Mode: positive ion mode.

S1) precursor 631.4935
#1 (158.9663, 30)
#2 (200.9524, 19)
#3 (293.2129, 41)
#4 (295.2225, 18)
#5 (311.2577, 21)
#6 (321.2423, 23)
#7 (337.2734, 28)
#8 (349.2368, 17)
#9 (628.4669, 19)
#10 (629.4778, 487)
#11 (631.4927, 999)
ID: Composition C37H68NaO6+; not identified further. A better scan would help confirm this. RT 10.5 min.

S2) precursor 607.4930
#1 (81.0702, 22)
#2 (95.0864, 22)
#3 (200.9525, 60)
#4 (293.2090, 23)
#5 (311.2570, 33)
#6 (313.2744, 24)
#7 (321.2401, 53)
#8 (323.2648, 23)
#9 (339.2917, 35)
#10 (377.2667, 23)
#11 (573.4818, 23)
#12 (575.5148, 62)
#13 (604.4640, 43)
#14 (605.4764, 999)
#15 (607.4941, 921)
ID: Ranked ion formulas (unconfirmed): C35H68NaO6+ 0.09. RT 10.7 min.

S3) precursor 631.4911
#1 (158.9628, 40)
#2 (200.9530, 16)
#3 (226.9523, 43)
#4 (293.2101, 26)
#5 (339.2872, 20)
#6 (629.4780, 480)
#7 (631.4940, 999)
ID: Composition C37H68NaO6+; not identified further. A better scan would help confirm this. RT 10.7 min.

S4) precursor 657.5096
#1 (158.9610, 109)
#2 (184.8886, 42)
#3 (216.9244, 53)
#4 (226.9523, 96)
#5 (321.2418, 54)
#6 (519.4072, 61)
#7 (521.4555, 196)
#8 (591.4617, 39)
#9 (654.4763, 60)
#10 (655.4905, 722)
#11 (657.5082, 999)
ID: Ion formula probably C39H70NaO6+. RT 10.6 min.

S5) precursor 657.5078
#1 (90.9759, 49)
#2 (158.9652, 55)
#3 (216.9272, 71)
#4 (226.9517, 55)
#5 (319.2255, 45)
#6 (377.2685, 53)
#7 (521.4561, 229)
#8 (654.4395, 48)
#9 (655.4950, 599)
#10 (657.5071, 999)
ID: Ion formula probably C39H70NaO6+. RT 10.6 min.

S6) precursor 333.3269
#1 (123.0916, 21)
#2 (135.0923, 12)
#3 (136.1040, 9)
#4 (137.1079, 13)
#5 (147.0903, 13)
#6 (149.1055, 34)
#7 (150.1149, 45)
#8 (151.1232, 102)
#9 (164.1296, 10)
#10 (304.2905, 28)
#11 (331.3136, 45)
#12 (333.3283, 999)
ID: Ion formula probably C22H41N2+. (p = 0.70). RT 10.6 min.
Fragment ions: 333.3283: C22H41N2+ (precursor); 151.1232: C9H15N2+; 150.1149: C9H14N2+•; 137.1079: C8H13N2+; 135.0923: C8H11N2+; 123.0916: C7H11N2+

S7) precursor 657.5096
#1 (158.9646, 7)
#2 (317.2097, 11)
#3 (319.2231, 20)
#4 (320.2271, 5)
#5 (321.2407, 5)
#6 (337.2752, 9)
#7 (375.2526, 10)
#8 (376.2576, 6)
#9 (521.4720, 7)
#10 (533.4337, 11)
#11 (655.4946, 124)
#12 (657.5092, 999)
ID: Composition C39H70NaO6+; not identified further. RT 10.9 min.

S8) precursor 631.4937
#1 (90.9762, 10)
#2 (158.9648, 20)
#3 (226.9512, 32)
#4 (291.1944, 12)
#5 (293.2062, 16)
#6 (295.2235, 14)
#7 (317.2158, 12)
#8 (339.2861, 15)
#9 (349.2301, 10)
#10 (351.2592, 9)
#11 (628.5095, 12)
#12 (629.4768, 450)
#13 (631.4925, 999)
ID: Composition C37H68NaO6+; not identified further. A better scan would help confirm this. RT 10.8 min.

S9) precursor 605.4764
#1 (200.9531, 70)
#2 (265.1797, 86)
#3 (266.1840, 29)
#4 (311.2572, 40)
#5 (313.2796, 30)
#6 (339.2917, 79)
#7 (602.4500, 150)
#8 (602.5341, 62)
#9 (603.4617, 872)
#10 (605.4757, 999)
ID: Ranked ion formulas (unconfirmed): C35H66NaO6+ 0.10. RT 10.7 min.

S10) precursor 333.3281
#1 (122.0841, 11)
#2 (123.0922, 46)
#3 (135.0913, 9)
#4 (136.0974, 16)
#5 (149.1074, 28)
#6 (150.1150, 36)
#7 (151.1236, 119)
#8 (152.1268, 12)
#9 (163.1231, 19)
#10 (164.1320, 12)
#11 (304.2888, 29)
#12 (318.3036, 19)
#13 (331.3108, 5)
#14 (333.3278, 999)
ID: Ion formula probably C22H41N2+. A better scan would help confirm this. (p = 0.82). RT 10.6 min.
Fragment ions: 333.3278: C22H41N2+ (precursor); 318.3036: C21H38N2+•; 304.2888: C20H36N2+•; 164.1320: C10H16N2+•; 163.1231: C10H15N2+; 151.1236: C9H15N2+; 150.1150: C9H14N2+•; 149.1074: C9H13N2+; 135.0913: C8H11N2+; 123.0922: C7H11N2+

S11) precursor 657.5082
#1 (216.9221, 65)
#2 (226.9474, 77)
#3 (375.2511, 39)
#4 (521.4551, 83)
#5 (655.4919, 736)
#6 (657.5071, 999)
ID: Ion formula probably C39H70NaO6+. RT 10.7 min.

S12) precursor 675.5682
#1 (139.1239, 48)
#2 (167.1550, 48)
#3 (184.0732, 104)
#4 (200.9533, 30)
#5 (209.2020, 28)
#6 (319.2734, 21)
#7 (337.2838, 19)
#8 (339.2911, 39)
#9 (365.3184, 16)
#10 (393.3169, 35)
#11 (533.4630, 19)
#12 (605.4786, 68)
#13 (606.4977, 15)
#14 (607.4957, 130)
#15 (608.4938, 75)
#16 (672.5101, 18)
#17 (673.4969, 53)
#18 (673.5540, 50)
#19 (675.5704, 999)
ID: Small ions: 167.1550 C10H19N2+, 139.1239 C8H15N2+. RT 10.7 min.

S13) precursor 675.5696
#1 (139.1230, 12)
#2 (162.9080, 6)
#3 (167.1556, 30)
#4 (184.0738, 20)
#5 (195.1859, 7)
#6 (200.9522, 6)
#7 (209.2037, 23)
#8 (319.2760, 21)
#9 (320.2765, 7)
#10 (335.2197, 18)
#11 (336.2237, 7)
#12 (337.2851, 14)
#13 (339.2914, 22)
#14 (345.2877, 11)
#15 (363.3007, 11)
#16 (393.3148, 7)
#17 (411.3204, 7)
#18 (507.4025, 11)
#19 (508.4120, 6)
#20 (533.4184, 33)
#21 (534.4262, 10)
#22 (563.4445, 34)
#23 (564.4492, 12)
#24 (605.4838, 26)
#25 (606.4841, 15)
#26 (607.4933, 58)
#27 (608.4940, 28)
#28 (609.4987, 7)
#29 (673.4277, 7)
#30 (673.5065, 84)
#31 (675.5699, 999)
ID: Small ions: 167.1556 C10H19N2+, 139.1230 C8H15N2+. RT 10.8 min.

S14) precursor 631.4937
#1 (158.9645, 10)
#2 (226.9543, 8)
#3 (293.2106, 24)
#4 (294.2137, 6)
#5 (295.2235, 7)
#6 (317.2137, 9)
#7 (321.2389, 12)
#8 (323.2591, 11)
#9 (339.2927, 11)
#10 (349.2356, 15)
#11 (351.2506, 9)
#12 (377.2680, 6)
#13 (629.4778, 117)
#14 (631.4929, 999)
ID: Ion formula probably C37H68NaO6+. A better scan would help confirm this. RT 10.8 min.

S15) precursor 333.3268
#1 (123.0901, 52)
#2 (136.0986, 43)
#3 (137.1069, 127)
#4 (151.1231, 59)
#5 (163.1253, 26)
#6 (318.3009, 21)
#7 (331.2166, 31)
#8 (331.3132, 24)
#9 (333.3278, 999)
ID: Ion formula probably C22H41N2+. (p = 0.86). RT 10.5 min.
Fragment ions: 333.3278: C22H41N2+ (precursor); 151.1231: C9H15N2+; 137.1069: C8H13N2+; 136.0986: C8H12N2+•

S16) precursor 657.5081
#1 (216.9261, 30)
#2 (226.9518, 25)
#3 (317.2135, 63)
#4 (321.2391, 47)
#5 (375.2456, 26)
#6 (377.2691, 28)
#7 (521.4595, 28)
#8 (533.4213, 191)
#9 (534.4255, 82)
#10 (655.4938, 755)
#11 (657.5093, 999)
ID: Ion formula probably C39H70NaO6+. RT 10.8 min.

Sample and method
Source given for the study: food metagenome
Acquired on: maXis
Preparation in this study: Ethanol-water (19:1) extraction using FoodOmics protocol; sulfadimethoxine internal standard; C18 reverse-phase UHPLC; Bruker maXis Impact HD, ESI positive, MS and MS/MS.
Run details: strain: conventional ground beef; material: ground meat; method: C18 RP-UHPLC, positive ESI, maXis Impact; extract: ethanol-water (19:1)
Project: Sytem wide MS class 2018 Food group 1 meat
